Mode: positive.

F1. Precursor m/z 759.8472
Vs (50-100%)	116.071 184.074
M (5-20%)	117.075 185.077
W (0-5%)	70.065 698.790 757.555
Reads as multiply charged ion. Another ion of the same compound would help confirm this. Estimated probability 0.90. The spectrum may be mixed. Observed at 9.1 min. CE 20.

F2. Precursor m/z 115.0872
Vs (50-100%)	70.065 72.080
Mass differences fit CH3NO to 70.065. Fragment formulas: 72.080 C4H10N+, 70.065 C4H8N+. Likely formula C5H10N2O ([M+H]+, ion C5H11N2O+). Likely class: Carboxylic acids and derivatives. Estimated probability 0.97. Observed at 9.8 min. CE 20.

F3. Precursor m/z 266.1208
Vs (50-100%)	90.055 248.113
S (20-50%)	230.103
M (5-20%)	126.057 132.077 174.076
Mass differences fit H2O to 248.113. Tentative formulas, best first: C10H20NO7+, score 0.68; C14H20NO2S+, score 0.32. If right, neutral C10H19NO7, [M+H]+. Assuming C10H20NO7+: assigned ions: 248.113 C10H18NO6+, 230.103 C10H16NO5+, 90.055 C3H8NO2+. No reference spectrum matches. Observed at 9.9 min. CE 20.

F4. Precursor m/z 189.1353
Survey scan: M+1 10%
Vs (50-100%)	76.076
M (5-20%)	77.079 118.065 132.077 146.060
By mass alone: 76.076 C3H10NO+. Tentative formulas, best first: C7H17N4O2+, score 0.22. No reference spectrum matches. Observed at 9.6 min. CE 20.

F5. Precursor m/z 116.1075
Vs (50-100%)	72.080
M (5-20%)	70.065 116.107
The ion is C6H14NO+. Estimated probability 1.00. The spectrum may be mixed. Observed at 9.6 min. CE 20.

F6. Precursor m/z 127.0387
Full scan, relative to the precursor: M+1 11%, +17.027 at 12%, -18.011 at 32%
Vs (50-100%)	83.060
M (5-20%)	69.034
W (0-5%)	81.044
The ion is C6H7O3+. Another ion of the same compound would help confirm this. Some main peaks are unassigned, so the spectrum may be mixed. Observed at 9.9 min. CE 20.

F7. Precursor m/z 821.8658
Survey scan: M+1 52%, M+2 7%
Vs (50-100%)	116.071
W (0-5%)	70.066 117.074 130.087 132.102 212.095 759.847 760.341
Reads as multiply charged ion. Another ion of the same compound would help confirm this. Estimated probability 0.90. Observed at 9.2 min. CE 20.

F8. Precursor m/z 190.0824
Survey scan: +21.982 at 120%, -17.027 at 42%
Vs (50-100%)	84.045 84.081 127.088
Main product ions: 84.081 C5H10N+, 84.045 C4H6NO+. Likely formula C6H11N3O4 ([M+H]+, ion C6H12N3O4+). Estimated probability 0.79. Observed at 10.0 min. CE 20.

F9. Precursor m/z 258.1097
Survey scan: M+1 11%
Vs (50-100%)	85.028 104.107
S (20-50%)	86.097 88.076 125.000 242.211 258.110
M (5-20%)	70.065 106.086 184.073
Fragment formulas: 125.000 C2H6O4P+, 104.107 C5H14NO+, 88.076 C4H10NO+, 85.028 C4H5O2+. Best ion formula, uncertain: C8H21NO6P+. Estimated probability 0.89. Observed at 9.5 min. CE 20.

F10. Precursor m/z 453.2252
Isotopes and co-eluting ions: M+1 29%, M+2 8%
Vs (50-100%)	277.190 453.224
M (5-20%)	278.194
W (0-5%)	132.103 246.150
Mass differences fit C6H8O6 to 277.190. Fragments: 277.190 C16H25N2O2+, 246.150 C15H20NO2+. Likely formula C22H32N2O8 ([M+H]+, ion C22H33N2O8+). Estimated probability 0.79. Observed at 9.3 min. CE 20.
Structure candidates for C22H32N2O8 [M+H]+, most likely first: CNCCCC(C#N)(c1ccc(OC2OC(C(=O)O)C(O)C(O)C2O)c(OC)c1)C(C)C (in silico) 14% | CNCCCC(C#N)(c1ccc(OC)c(OC2OC(C(=O)O)C(O)C(O)C2O)c1)C(C)C (in silico) 3% | none of these 83%

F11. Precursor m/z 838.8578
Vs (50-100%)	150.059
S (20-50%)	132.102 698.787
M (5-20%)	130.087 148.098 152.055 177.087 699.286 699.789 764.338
Reads as multiply charged ion. Another ion of the same compound would help confirm this. Estimated probability 0.90. The spectrum may be mixed. Observed at 9.3 min. CE 20.

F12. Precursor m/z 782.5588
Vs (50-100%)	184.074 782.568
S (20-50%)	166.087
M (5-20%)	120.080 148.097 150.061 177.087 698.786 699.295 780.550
Best ion formula, uncertain: C42H82NNaO8P+. Another ion of the same compound would help confirm this. Estimated probability 0.68. The spectrum may be mixed. Observed at 9.1 min. CE 20.

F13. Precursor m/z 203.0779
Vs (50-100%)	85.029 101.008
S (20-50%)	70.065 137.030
Assigned ions: 85.029 C4H5O2+, 70.065 C4H8N+. Best ion formula, uncertain: C6H11N4O4+. Estimated probability 0.51. The spectrum may be mixed. Observed at 10.0 min. CE 20.

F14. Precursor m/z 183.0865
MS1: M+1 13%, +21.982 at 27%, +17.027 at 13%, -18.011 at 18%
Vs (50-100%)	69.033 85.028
Fragments: 85.028 C4H5O2+, 69.033 C4H5O+. Mannitol, OCC(O)C(O)C(O)C(O)CO or a close isomer (C6H14O6, [M+H]+). Estimated probability 1.00. Observed at 9.3 min. CE 20.
Structure candidates for C6H14O6 [M+H]+, most likely first: Mannitol, OCC(O)C(O)C(O)C(O)CO 29% | 1-methoxypentane-1,2,3,4,5-pentol, COC(O)C(O)C(O)C(O)CO 9% | none of these 62%

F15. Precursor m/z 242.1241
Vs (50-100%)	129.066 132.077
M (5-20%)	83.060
Fragment formulas: 132.077 C4H10N3O2+, 129.066 C5H9N2O2+, 83.060 C4H7N2+. Likely formula C9H15N5O3 ([M+H]+, ion C9H16N5O3+). Estimated probability 0.94. Observed at 9.7 min. CE 20.

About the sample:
Species: Homo sapiens
Acquired on: Bruker Impact II QqTOF
Method: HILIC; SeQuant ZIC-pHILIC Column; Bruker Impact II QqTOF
Material: serum
Clinical group: compensated NAFLD-related cirrhosis
This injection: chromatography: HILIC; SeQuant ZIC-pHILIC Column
Data set: Cirrhosis-related metabolomics study
